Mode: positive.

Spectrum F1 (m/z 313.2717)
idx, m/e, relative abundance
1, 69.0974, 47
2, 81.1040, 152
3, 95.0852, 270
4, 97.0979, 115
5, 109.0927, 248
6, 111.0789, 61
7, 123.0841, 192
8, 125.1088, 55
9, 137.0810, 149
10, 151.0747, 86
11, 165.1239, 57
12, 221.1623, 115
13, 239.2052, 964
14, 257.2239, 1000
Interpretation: Tentative composition C19H37O3+. Some main peaks are unassigned, so the spectrum may be mixed. tR 3209 s.

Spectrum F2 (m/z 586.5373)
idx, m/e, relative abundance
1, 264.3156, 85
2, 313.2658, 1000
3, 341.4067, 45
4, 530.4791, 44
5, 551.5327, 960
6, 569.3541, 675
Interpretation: Ion formula C35H72NO5+; adduct and structure open. A better scan would help confirm this. Some main peaks are unassigned, so the spectrum may be mixed. tR 3210 s.

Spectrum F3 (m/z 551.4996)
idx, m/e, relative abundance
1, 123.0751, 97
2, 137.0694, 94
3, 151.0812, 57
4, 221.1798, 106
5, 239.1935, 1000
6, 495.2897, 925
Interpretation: Ion formula C35H67O4+; adduct and structure open. A better scan would help confirm this. tR 3212 s.

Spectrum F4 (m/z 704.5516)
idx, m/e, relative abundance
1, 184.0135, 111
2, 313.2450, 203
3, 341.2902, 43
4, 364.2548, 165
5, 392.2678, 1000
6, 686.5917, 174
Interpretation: Tentative composition C39H79NO7P+. Class: Glycerophospholipids. A better scan would help confirm this. (p = 0.81). tR 3214 s.

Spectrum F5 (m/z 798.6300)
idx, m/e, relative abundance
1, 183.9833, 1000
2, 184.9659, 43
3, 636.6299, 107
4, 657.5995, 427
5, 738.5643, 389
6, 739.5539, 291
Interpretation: Tentative composition C46H89NO7P+. A better scan would help confirm this. Some main peaks are unassigned, so the spectrum may be mixed. tR 3221 s.

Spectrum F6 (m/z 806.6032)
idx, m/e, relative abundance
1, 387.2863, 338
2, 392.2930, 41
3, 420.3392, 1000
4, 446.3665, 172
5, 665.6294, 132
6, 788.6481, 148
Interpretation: Ion formula C47H85NO7P+; adduct and structure open. A better scan would help confirm this. tR 3222 s.

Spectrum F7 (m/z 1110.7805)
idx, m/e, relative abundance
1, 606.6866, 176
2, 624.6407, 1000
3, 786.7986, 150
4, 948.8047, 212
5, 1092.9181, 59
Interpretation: Tentatively CCCCCCCCCCCCCCCCCCCCCC(=O)NC(COC1OC(COC2OC(CO)C(OC3OC(CO)C(O)C(O)C3O)C(O)C2O)C(O)C(O)C1O)C(O)CCCCCCCCCCCCCCC or a related isomer (C58H111NO18, [M+H]+). A better scan would help confirm this. (p = 0.50). tR 3225 s.
Possible structures for C58H111NO18 [M+H]+ (probability): CCCCCCCCCCCCCCCCCCCCCC(=O)NC(COC1OC(COC2OC(CO)C(OC3OC(CO)C(O)C(O)C3O)C(O)C2O)C(O)C(O)C1O)C(O)CCCCCCCCCCCCCCC, p=21%; Gb3Cer d18:0/22:0, CCCCCCCCCCCCCCCCCCCCCC(=O)NC(COC1OC(CO)C(OC2OC(CO)C(OC3OC(CO)C(O)C(O)C3O)C(O)C2O)C(O)C1O)C(O)CCCCCCCCCCCCCCC, p=11%; iGb3Cer d18:0/22:0, CCCCCCCCCCCCCCCCCCCCCC(=O)NC(COC1OC(CO)C(OC2OC(CO)C(O)C(OC3OC(CO)C(O)C(O)C3O)C2O)C(O)C1O)C(O)CCCCCCCCCCCCCCC, p=3%; something else, p=65%
Fragment ions: 624.6407 C44H82N+; 948.8047 C54H110NO11+

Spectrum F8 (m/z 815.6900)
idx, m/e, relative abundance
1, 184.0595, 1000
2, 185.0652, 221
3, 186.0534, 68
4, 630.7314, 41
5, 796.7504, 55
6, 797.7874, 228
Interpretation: Tentative composition C51H92NO6+. The selected precursor is its M+1 isotope peak. (p = 0.65). tR 3229 s.

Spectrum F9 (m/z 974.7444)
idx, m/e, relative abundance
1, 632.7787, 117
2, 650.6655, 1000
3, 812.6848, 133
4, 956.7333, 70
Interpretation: Tentative composition C54H104NO13+. tR 3233 s.

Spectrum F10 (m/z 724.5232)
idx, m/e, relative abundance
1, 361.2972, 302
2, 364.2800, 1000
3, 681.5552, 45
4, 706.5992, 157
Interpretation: Tentative composition C41H75NO7P+. A better scan would help confirm this. tR 3234 s.

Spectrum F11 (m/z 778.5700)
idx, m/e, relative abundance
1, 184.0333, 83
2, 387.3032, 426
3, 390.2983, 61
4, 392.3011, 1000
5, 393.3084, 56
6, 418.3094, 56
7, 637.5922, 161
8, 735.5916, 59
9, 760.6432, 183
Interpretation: Tentative composition C45H81NO7P+. A better scan would help confirm this. tR 3251 s.

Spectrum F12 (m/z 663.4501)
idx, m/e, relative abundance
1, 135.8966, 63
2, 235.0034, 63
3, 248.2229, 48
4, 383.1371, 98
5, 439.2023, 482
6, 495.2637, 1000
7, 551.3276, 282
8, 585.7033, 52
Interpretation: [M+H]+ of C42H63O4P; probably Tris(2,4-di-tert-butylphenyl)phosphate, CC(C)(C)c1ccc(OP(=O)(Oc2ccc(C(C)(C)C)cc2C(C)(C)C)Oc2ccc(C(C)(C)C)cc2C(C)(C)C)c(C(C)(C)C)c1 or a near isomer. Class: Organic phosphoric acids and derivatives. (p = 0.72). tR 3253 s.
Possible structures for C42H63O4P [M+H]+ (probability): Tris(2,4-di-tert-butylphenyl)phosphate, CC(C)(C)c1ccc(OP(=O)(Oc2ccc(C(C)(C)C)cc2C(C)(C)C)Oc2ccc(C(C)(C)C)cc2C(C)(C)C)c(C(C)(C)C)c1, p=38%; tris(3,5-ditert-butylphenyl) phosphate, CC(C)(C)c1cc(OP(=O)(Oc2cc(C(C)(C)C)cc(C(C)(C)C)c2)Oc2cc(C(C)(C)C)cc(C(C)(C)C)c2)cc(C(C)(C)C)c1, p=4%; something else, p=58%
Fragment ions: 383.1371 C22H24O4P+; 439.2023 C26H32O4P+; 495.2637 C30H40O4P+; 551.3276 C34H48O4P+

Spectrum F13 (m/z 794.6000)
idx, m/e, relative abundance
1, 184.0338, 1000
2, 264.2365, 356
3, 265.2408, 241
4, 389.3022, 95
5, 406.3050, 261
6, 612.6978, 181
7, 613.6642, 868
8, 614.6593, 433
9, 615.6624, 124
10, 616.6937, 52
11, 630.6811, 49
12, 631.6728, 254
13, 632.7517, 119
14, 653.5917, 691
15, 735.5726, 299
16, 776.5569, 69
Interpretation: Tentative composition C46H85NO7P+. tR 3265 s.

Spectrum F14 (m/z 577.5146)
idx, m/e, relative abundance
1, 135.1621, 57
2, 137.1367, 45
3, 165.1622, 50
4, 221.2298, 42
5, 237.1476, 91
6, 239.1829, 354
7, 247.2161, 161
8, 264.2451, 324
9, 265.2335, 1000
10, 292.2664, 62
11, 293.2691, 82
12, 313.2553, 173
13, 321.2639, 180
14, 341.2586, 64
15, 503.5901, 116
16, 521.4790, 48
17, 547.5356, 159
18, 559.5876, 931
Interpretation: Ion formula C37H69O4+; adduct and structure open. A better scan would help confirm this. Some main peaks are unassigned, so the spectrum may be mixed. tR 3274 s.

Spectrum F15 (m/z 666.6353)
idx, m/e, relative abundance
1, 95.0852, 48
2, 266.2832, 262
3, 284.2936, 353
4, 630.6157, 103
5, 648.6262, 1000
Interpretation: Tentatively the lipid Cer 42:1;O3 (C42H83NO4, [M+H]+). (p = 0.61). tR 3275 s.
Fragment ions: 95.0852 C7H11+; 266.2832 C18H36N+; 284.2936 C18H38NO+; 630.6157 C42H80NO2+ loss of 2 H2O; 648.6262 C42H82NO3+ loss of H2O

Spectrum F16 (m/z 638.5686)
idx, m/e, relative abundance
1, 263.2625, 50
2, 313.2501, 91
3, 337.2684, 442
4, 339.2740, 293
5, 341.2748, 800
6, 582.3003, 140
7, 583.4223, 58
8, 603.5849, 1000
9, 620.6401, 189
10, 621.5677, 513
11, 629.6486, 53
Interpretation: Ion formula C39H76NO5+; adduct and structure open. Some main peaks are unassigned, so the spectrum may be mixed. tR 3278 s.

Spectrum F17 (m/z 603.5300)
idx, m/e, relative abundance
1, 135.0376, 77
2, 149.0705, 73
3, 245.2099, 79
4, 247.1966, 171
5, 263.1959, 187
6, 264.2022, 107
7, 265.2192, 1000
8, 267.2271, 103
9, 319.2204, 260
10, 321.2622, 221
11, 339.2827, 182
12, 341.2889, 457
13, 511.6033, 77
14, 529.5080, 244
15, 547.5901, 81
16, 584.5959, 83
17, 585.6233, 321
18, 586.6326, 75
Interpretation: Ion formula C39H71O4+; adduct and structure open. A better scan would help confirm this. Some main peaks are unassigned, so the spectrum may be mixed. tR 3285 s.

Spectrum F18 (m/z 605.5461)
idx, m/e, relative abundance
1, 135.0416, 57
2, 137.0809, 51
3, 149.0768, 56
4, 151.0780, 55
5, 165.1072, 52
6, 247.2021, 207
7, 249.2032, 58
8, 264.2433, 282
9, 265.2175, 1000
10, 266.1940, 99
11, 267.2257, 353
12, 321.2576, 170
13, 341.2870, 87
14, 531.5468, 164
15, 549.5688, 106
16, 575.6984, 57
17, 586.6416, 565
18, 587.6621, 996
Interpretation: Tentative composition C39H73O4+. tR 3286 s.

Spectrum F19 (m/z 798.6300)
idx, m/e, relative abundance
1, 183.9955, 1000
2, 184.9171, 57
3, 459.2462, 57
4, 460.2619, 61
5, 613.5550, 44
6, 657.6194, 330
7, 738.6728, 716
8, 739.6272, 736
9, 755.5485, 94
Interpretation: Tentative composition C46H89NO7P+. A better scan would help confirm this. tR 3291 s.

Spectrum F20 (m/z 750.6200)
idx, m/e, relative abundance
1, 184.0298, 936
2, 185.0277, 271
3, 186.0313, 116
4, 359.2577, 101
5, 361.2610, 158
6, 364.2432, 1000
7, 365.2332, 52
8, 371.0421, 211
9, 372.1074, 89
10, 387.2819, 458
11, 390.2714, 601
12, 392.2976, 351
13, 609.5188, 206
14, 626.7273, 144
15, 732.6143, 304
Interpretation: Tentative composition C45H84NO7+. tR 3300 s.

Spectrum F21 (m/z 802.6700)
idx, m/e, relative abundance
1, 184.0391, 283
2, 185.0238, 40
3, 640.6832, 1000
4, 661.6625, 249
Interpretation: Tentative composition C46H92NO9+. A better scan would help confirm this. tR 3307 s.

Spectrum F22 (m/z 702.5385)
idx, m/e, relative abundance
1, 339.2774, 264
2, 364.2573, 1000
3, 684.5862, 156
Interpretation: Ion formula C39H77NO7P+; adduct and structure open. tR 3309 s.

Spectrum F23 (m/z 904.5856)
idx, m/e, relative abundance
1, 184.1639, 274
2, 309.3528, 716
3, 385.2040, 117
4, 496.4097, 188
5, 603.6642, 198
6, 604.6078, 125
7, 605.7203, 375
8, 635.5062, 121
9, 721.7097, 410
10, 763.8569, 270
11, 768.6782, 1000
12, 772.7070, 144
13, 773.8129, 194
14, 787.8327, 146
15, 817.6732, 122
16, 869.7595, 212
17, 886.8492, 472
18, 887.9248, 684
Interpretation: Tentative composition C47H87NO13P+. Some main peaks are unassigned, so the spectrum may be mixed. tR 3314 s.

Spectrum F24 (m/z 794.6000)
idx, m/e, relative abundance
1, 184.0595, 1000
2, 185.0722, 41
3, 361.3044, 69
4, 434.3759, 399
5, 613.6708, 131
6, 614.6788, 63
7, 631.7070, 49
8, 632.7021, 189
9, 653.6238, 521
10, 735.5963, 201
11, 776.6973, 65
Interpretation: C46H85NO7P+; most likely C46H84NO7P as [M+H]+. No structure assigned. A better scan would help confirm this. (p = 0.71). tR 3329 s.
Fragment ions: 184.0595 C8H10NO4+; 434.3759 C31H48N+

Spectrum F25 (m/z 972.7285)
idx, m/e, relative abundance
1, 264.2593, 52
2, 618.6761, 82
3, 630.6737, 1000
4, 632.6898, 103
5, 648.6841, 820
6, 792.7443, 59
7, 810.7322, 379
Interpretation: Ion formula C54H102NO13+; adduct and structure open. A better scan would help confirm this. tR 3332 s.

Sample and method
Organism or sample type: Homo sapiens
MS platform: LTQ Orbitrap Velos
Preparation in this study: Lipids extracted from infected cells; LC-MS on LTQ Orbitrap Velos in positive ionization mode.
Treatment: icSARS-CoV infection
Time: 48 h post-infection
Material: cells
Dose: MOI 5
Strain: 2B4
Method: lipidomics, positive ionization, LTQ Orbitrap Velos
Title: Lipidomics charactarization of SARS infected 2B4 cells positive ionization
Keywords: proteomics
Repository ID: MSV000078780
